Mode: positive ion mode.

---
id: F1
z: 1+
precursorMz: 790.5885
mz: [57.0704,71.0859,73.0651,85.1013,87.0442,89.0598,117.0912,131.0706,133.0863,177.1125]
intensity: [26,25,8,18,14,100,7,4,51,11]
ion: ["C4H9+","C5H11+","C4H9O+","C6H13+","C4H7O2+","C4H9O2+","C6H13O2+",null,"C6H13O3+","C8H17O4+"]
C39H84NO14+; most likely C39H80O14 as [M+NH4]+. No structure assigned. RT 366 s.
Chance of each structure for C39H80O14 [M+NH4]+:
CCCCCCCCCCCCCOCCOCCOCCOCCOCCOCCOCCOCCOCCOCCOCCOCCOCCO: 26%
CC(C)CCCCCCCCCCOCCOCCOCCOCCOCCOCCOCCOCCOCCOCCOCCOCCOCCO: 5%
other: 69%

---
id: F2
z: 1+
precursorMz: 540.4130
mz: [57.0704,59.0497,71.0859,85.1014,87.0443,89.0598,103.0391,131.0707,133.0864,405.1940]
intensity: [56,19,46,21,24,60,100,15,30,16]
ion: ["C4H9+","C3H7O+","C5H11+","C6H13+","C4H7O2+","C4H9O2+","C4H7O3+","C6H11O3+","C6H13O3+",null]
C27H58NO9+; most likely C27H54O9 as [M+NH4]+. No structure assigned. RT 367 s.
Chance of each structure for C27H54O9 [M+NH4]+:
CCCCCCCCCCCCCOCCOCCOCCOCCOCCOCCOCC(=O)O: 12%
other: 88%

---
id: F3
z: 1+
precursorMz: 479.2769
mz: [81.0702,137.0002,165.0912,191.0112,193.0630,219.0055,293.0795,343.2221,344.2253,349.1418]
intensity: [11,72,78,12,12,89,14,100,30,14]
Low-mass fragments fit 81.0702 C6H9+. RT 367 s.

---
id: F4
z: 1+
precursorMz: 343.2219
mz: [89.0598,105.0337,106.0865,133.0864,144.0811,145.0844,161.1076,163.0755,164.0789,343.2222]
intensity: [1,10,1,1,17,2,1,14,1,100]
Low-mass fragments fit 144.0811 C10H10N+, 106.0865 C4H12NO2+, 89.0598 C4H9O2+. Candidate ion formulas, none certain: C17H31N2O5+ 0.31. RT 368 s.

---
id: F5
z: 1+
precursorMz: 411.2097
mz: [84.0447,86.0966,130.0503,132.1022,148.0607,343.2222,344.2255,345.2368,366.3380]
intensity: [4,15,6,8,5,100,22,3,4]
Low-mass fragments fit 132.1022 C6H14NO2+, 130.0503 C5H8NO3+, 86.0966 C5H12N+. RT 368 s.

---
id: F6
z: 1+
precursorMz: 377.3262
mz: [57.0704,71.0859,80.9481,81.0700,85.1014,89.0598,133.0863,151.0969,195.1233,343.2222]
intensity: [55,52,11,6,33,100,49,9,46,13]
ion: ["C4H9+","C5H11+",null,"C6H9+","C6H13+",null,null,"C6H15O4+","C8H19O5+ (C13H26 lost)",null]
Tentatively 2-[2-[2-(2-tridecoxyethoxy)ethoxy]ethoxy]ethanol, CCCCCCCCCCCCCOCCOCCOCCOCCO or a related isomer (C21H44O5, [M+H]+). Likely class: Organooxygen compounds. RT 368 s.
Chance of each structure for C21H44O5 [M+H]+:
2-[2-[2-(2-tridecoxyethoxy)ethoxy]ethoxy]ethanol, CCCCCCCCCCCCCOCCOCCOCCOCCO: 56%
other: 44%

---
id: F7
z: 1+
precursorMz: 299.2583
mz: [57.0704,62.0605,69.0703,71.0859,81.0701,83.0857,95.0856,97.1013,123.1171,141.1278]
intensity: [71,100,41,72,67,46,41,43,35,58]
ion: ["C4H9+",null,"C5H9+","C5H11+","C6H9+","C6H11+","C7H11+","C7H13+","C9H15+ (C9H20O3 lost)","C9H17O+ (C9H18O2 lost)"]
Ion formula C18H35O3+; adduct and structure open. Likely class: Fatty Acyls. RT 369 s.
Chance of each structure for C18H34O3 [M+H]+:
10-Oxooctadecanoic acid, CCCCCCCCC(=O)CCCCCCCCC(=O)O: 12%
FA 18:1+1O, CCCCCCCCC1OC1CCCCCCCC(=O)O: 7%
other: 81%

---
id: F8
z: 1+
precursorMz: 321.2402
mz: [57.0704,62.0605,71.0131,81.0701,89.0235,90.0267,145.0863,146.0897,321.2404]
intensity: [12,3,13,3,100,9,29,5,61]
ion: ["C4H9+",null,"C3H3O2+",null,"C3H5O3+",null,"C7H13O3+ (C11H21Na lost)",null,"C18H34NaO3+ precursor"]
Tentative composition C18H34NaO3+. This scan alone may not settle the call. RT 369 s.

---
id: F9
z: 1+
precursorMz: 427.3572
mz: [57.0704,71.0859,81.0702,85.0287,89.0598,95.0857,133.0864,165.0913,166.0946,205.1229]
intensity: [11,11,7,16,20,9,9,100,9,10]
ion: ["C4H9+","C5H11+","C6H9+","C4H5O2+",null,"C7H11+",null,"C10H13O2+",null,"C13H17O2+"]
C29H47O2+; most likely C29H46O2 as [M+H]+. No structure assigned. RT 369 s.
Chance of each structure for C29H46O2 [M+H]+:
CC(C)=CCCC(C)=CCCC(C)CCCC1(C)CCc2c(C)c(O)c(C)c(C)c2O1: 30%
CC(C)=CCCC(C)=CCCC(C)=CCCC(C)CCc1c(C)c(O)c(C)c(C)c1O: 5%
other: 65%

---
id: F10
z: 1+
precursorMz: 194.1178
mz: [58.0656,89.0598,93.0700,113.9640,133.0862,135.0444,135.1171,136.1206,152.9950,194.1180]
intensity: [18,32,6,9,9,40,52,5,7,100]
ion: ["C3H8N+ (C8H8O2 lost)",null,"C7H9+ (C4H7NO2 lost)",null,null,"C8H7O2+ (C3H9N lost)","C10H15+ (CHNO2 lost)",null,null,"C11H16NO2+ precursor"]
Tentative composition C11H16NO2+. RT 370 s.
Chance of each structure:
(3-carboxyphenyl)methyl-trimethylazanium, C[N+](C)(C)Cc1cccc(C(=O)O)c1 as [M]+: 30%
(4-carboxyphenyl)methyl-trimethylazanium, C[N+](C)(C)Cc1ccc(C(=O)O)cc1 as [M]+: 17%
1,3-Benzodioxolylbutanamine, CCC(N)Cc1ccc2c(c1)OCO2 as [M+H]+: 7%
other: 46%

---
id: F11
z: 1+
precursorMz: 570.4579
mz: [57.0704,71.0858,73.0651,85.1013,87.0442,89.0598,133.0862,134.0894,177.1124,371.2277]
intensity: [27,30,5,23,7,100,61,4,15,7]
ion: ["C4H9+","C5H11+","C4H9O+","C6H13+","C4H7O2+","C4H9O2+","C6H13O3+",null,"C8H17O4+","C16H35O9+ (C13H29N lost)"]
Tentatively CCCCCCCCCCCCCOCCOCCOCCOCCOCCOCCOCCOCCO or a related isomer (C29H60O9, [M+NH4]+). Likely class: Organooxygen compounds. RT 370 s.
Chance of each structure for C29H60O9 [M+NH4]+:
CCCCCCCCCCCCCOCCOCCOCCOCCOCCOCCOCCOCCO: 41%
CC(C)CCCCCCCCCCOCCOCCOCCOCCOCCOCCOCCOCCO: 10%
other: 49%

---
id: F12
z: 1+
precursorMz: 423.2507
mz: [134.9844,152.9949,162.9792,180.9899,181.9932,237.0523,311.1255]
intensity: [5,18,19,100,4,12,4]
ion: ["C3H4O4P+","C3H6O5P+","C4H4O5P+","C4H6O6P+",null,"C8H14O6P+ (C12H26O lost)",null]
[M+H]+ of C20H39O7P; best candidate, uncertain: dibutyl 2-dibutoxyphosphorylbutanedioate, CCCCOC(=O)CC(C(=O)OCCCC)P(=O)(OCCCC)OCCCC. RT 370 s.
Chance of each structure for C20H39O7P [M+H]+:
dibutyl 2-dibutoxyphosphorylbutanedioate, CCCCOC(=O)CC(C(=O)OCCCC)P(=O)(OCCCC)OCCCC: 63%
other: 37%

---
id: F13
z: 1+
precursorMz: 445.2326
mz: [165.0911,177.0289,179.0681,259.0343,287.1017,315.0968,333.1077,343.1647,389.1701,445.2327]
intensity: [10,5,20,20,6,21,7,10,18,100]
ion: ["C10H13O2+","C4H11NaO4P+","C8H12NaO3+","C8H13NaO6P+ (C12H26O lost)","C11H21NaO5P+ (C9H18O2 lost)","C12H21NaO6P+ (C8H18O lost)","C12H23NaO7P+ (C8H16 lost)","C15H29NaO5P+ (C5H10O2 lost)","C16H31NaO7P+ (C4H8 lost)","C20H39NaO7P+ precursor"]
[M+Na]+ of C20H39O7P; best candidate, uncertain: dibutyl 2-dibutoxyphosphorylbutanedioate, CCCCOC(=O)CC(C(=O)OCCCC)P(=O)(OCCCC)OCCCC. RT 371 s.
Chance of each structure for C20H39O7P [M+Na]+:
dibutyl 2-dibutoxyphosphorylbutanedioate, CCCCOC(=O)CC(C(=O)OCCCC)P(=O)(OCCCC)OCCCC: 53%
CC(C)COC(=O)CC(C(=O)OCC(C)C)P(=O)(OCC(C)C)OCC(C)C (in silico): 6%
other: 41%

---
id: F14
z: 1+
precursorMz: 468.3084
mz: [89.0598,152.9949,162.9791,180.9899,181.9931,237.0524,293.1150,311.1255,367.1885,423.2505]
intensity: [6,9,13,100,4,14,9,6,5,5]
ion: ["C4H9O2+","C3H6O5P+","C4H4O5P+","C4H6O6P+",null,"C8H14O6P+",null,"C12H24O7P+ (C10H23N lost)","C16H32O7P+ (C6H15N lost)","C20H40O7P+ (C2H7N lost)"]
C22H47NO7P+; most likely C22H43O7P as [M+NH4]+. No structure assigned. RT 371 s.

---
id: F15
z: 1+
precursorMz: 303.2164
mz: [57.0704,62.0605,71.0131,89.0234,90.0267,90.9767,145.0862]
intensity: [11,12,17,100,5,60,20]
ion: ["C4H9+",null,"C3H3O2+","C3H5O3+",null,null,"C7H13O3+ (C9H18O2 lost)"]
C16H31O5+; most likely C16H30O5 as [M+H]+. No structure assigned. RT 372 s.
Chance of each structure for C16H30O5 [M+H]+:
CCCCCCCCOC(=O)C(O)CC(=O)OCCCC (in silico): 10%
dihexyl 2-hydroxybutanedioate, CCCCCCOC(=O)CC(O)C(=O)OCCCCCC: 4%
other: 86%

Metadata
Organism: Homo sapiens
Acquired on: Q Exactive
Study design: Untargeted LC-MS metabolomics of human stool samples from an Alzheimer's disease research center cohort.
Run details: material: stool
Project: U19 Stanford ADRC Samples
